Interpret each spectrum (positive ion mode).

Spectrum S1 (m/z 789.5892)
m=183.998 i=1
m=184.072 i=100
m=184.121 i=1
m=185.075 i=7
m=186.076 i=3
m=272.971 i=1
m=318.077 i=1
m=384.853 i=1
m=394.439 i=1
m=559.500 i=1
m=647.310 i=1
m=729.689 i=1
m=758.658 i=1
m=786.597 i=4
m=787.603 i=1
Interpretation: Ion C46H82N2O6P+, likely [M+H]+ of C46H81N2O6P; structure open. It comes off at 366 s.
Peak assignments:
- 184.072 = C5H15NO4P+

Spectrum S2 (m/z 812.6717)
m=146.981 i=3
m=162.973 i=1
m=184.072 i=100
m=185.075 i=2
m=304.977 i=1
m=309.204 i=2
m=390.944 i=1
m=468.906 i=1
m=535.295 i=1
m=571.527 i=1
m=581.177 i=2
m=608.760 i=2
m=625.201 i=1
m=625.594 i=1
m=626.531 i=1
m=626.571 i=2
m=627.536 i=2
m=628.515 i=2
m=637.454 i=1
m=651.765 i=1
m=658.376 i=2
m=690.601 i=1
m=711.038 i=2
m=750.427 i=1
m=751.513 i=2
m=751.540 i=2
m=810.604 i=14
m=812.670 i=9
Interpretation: Likely the lipid SM 42:3;O2 (C47H91N2O6P, [M+H]+). The selected precursor is its M+1 isotope peak. It comes off at 319 s.

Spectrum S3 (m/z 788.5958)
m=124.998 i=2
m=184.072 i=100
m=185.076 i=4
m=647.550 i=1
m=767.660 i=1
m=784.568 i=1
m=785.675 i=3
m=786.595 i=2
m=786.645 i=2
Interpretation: Best ion formula, uncertain: C43H84N2O8P+. The selected precursor is its M+1 isotope peak. It comes off at 362 s.

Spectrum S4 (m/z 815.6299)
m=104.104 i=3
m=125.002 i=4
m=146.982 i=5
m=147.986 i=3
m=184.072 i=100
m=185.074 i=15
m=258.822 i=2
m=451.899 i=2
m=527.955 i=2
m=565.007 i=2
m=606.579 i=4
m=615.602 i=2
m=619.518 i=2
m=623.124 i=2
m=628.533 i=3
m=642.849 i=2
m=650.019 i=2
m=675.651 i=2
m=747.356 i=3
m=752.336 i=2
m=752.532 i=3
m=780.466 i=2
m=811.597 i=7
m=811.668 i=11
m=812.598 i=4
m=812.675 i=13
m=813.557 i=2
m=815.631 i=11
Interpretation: Best ion formula, uncertain: C45H88N2O8P+. It comes off at 362 s.
Peak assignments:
- 815.631 = precursor
- 184.072 = C5H15NO4P+
- 146.982 = C4H4O4P+

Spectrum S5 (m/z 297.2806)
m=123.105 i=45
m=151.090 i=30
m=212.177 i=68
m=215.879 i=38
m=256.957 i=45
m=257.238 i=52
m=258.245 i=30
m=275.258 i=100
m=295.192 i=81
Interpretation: Best ion formula, uncertain: C19H37O2+. A better scan would help confirm this. Some main peaks are unassigned, so the spectrum may be mixed. It comes off at 329 s.

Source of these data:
Sample origin: Homo sapiens
Acquired on: maXis
Study: DrugMetabolism
